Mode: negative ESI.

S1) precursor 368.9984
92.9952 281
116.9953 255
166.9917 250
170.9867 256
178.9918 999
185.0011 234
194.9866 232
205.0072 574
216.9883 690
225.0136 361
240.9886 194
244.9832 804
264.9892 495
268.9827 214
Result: Unassigned. The spectrum may be mixed. Eluted at 9.6 min. CE 35.

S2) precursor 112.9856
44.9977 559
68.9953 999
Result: [M-H]- of C2HF3O2, probably Trifluoroacetic acid, O=C(O)C(F)(F)F. Likely class: Carboxylic acids and derivatives. Eluted at 9.6 min. CE 35.
Peak formulas, by exact mass: m/z 68.9953 CF3- loss of CO2
Ranked candidates for C2HF3O2 [M-H]-: Trifluoroacetic acid, O=C(O)C(F)(F)F: 0.81; something else: 0.19

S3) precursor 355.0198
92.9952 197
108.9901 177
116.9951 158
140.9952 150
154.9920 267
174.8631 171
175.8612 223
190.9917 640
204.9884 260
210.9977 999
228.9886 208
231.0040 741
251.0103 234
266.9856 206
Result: Unassigned. Eluted at 9.6 min. CE 35.

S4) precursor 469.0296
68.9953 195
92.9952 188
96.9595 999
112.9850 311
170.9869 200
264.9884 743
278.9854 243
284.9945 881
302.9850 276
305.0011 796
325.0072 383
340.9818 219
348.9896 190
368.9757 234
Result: Reads as metal adduct ion. The spectrum may be mixed. Eluted at 9.6 min. CE 35.

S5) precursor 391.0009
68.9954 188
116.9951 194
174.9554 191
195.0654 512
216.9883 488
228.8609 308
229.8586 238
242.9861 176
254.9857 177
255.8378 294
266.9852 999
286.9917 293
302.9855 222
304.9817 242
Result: Unknown. Eluted at 9.6 min. CE 35.

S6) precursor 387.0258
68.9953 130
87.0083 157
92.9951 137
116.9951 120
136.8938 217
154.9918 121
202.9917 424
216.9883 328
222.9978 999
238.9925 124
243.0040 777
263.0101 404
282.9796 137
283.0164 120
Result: Not annotated. Eluted at 9.6 min. CE 35.

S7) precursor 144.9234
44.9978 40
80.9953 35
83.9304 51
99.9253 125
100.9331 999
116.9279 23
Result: Reads as inorganic or metal-containing ion. Eluted at 9.6 min. CE 35.

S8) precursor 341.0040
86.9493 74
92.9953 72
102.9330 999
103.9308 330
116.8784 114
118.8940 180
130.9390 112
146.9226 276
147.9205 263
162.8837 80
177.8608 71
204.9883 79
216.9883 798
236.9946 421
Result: Probably not a sample metabolite as such: nickel adduct ion, NiC10H11N4O6-. Eluted at 9.7 min. CE 35.

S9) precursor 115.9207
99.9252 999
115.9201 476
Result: Reads as inorganic or metal-containing ion. A better scan would help confirm this. Eluted at 9.7 min. CE 35.

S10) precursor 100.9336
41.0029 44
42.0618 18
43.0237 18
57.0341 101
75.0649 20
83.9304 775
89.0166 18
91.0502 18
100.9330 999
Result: Unassigned. Eluted at 9.7 min. CE 35.

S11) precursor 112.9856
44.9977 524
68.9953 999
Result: [M-H]- of C2HF3O2, probably Trifluoroacetic acid, O=C(O)C(F)(F)F. Likely class: Carboxylic acids and derivatives. Eluted at 9.7 min. CE 35.
Peak formulas, by exact mass: m/z 68.9953 CF3- loss of CO2
Ranked candidates for C2HF3O2 [M-H]-: Trifluoroacetic acid, O=C(O)C(F)(F)F: 0.81; something else: 0.19

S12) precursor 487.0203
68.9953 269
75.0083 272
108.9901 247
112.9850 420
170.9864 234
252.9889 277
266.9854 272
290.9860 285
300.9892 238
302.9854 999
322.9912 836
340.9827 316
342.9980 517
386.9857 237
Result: Not annotated. The spectrum may be mixed. Eluted at 9.7 min. CE 35.

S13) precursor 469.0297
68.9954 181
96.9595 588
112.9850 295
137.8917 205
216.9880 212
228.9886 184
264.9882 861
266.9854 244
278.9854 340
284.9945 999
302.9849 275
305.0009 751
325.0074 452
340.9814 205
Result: Reads as metal adduct ion. Eluted at 9.7 min. CE 35.

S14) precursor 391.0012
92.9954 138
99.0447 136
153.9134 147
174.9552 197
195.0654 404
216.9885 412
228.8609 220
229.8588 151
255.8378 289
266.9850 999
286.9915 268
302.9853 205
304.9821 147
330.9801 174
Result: No confident match or formula. Eluted at 9.7 min. CE 35.

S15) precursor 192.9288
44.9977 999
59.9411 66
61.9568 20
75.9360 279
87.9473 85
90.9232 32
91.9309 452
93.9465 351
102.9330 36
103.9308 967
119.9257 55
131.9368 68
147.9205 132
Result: Reads as inorganic or metal-containing ion. Eluted at 9.7 min. CE 35.

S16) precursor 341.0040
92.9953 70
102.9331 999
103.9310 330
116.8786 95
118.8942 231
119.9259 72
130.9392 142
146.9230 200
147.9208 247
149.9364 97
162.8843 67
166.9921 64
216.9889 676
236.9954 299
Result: Probably not a sample metabolite as such: nickel adduct ion, NiC10H11N4O6-. Eluted at 9.7 min. CE 35.

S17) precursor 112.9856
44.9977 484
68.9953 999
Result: [M-H]- of C2HF3O2, probably Trifluoroacetic acid, O=C(O)C(F)(F)F. Likely class: Carboxylic acids and derivatives. Eluted at 9.7 min. CE 35.
Peak formulas, by exact mass: m/z 68.9953 CF3- loss of CO2
Ranked candidates for C2HF3O2 [M-H]-: Trifluoroacetic acid, O=C(O)C(F)(F)F: 0.81; something else: 0.19

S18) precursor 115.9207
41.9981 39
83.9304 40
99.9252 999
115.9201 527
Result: Reads as inorganic or metal-containing ion. A better scan would help confirm this. Eluted at 9.7 min. CE 35.

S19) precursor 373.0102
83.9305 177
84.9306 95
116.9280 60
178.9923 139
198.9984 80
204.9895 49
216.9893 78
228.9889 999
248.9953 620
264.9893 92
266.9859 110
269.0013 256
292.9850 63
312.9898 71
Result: Formula candidates: C16H9ClF3O5- (71% of fragment height). Eluted at 9.7 min. CE 35.

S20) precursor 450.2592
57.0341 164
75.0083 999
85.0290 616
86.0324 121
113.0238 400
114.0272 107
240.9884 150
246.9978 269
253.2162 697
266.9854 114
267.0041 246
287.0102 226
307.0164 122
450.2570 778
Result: Ion C25H37O7-, likely [M-H]- of C25H38O7; structure open. What was isolated is the M+1 isotope of that ion. Eluted at 9.7 min. CE 35.

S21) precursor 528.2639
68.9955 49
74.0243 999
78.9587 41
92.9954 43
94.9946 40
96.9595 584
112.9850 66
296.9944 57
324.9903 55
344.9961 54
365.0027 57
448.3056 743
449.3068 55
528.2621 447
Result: Ion C26H42NO8S-, likely [M-H]- of C26H43NO8S; structure open. Likely class: Steroids and steroid derivatives. A better scan would help confirm this. Eluted at 9.7 min. CE 35.
Peak formulas, by exact mass: m/z 74.0243 C2H4NO2-; m/z 94.9946 C5H3S-; m/z 96.9595 HO4S-; m/z 448.3056 C26H42NO5- loss of SO3; m/z 528.2621 C26H42NO8S- precursor
Ranked candidates for C26H43NO8S [M-H]-: CC(CCC(=O)NCC(=O)O)C1CCC2C3C(O)CC4CC(OS(=O)(=O)O)CCC4(C)C3CCC12C: 0.21; glycochenodeoxycholic acid 7-sulfate, CC(CCC(=O)NCC(=O)O)C1CCC2C3C(OS(=O)(=O)O)CC4CC(O)CCC4(C)C3CCC12C: 0.12; something else: 0.67

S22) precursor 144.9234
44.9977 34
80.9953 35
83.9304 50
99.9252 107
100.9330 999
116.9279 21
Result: Reads as inorganic or metal-containing ion. Eluted at 9.8 min. CE 35.

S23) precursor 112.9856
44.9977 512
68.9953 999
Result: [M-H]- of C2HF3O2, probably Trifluoroacetic acid, O=C(O)C(F)(F)F. Likely class: Carboxylic acids and derivatives. Eluted at 9.8 min. CE 35.
Peak formulas, by exact mass: m/z 68.9953 CF3- loss of CO2
Ranked candidates for C2HF3O2 [M-H]-: Trifluoroacetic acid, O=C(O)C(F)(F)F: 0.81; something else: 0.19

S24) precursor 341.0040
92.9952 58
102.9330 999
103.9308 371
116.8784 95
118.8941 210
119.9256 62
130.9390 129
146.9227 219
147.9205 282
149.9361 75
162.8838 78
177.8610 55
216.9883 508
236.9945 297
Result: Probably not a sample metabolite as such: nickel adduct ion, NiC10H11N4O6-. Eluted at 9.8 min. CE 35.

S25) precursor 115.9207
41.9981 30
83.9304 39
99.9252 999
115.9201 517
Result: Reads as inorganic or metal-containing ion. A better scan would help confirm this. Eluted at 9.8 min. CE 35.

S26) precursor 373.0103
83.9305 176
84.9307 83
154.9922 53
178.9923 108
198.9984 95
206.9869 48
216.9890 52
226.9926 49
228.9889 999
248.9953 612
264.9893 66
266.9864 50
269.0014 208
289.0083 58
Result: Formula candidates: C16H9ClF3O5- (74% of fragment height). Eluted at 9.8 min. CE 35.

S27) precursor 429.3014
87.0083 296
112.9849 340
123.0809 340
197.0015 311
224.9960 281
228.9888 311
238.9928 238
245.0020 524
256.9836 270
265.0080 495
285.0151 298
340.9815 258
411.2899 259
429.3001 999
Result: Tentative composition C27H41O4-. Another ion of the same compound would help confirm this. Much of the strong signal is not assigned to this ion. The spectrum may be mixed. Eluted at 9.8 min. CE 35.

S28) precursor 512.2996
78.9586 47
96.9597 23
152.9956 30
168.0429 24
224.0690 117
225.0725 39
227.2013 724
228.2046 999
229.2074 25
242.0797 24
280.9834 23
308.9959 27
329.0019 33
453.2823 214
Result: Ion formula C23H47NO9P-; adduct and structure open. Eluted at 9.8 min. CE 35.

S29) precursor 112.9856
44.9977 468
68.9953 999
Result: [M-H]- of C2HF3O2, probably Trifluoroacetic acid, O=C(O)C(F)(F)F. Likely class: Carboxylic acids and derivatives. Eluted at 9.8 min. CE 35.
Peak formulas, by exact mass: m/z 68.9953 CF3- loss of CO2
Ranked candidates for C2HF3O2 [M-H]-: Trifluoroacetic acid, O=C(O)C(F)(F)F: 0.81; something else: 0.19

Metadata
Source: Homo sapiens
MS platform: Thermo Orbitrap Fusion Lumos Tribrid
Run details: method: reversed-phase negative; time: day 28 after CAR T infusion; treatment: CD19 CAR T cell therapy; clinical group: leukemia, short-term responder to CD19 CAR T therapy; material: bone marrow serum; sample source: Bone marrow serum
Data set: Immunometabolic determinants of long-term response in bone marrow of the leukemia patients receiving CD19 CAR T cell therapy
Accession: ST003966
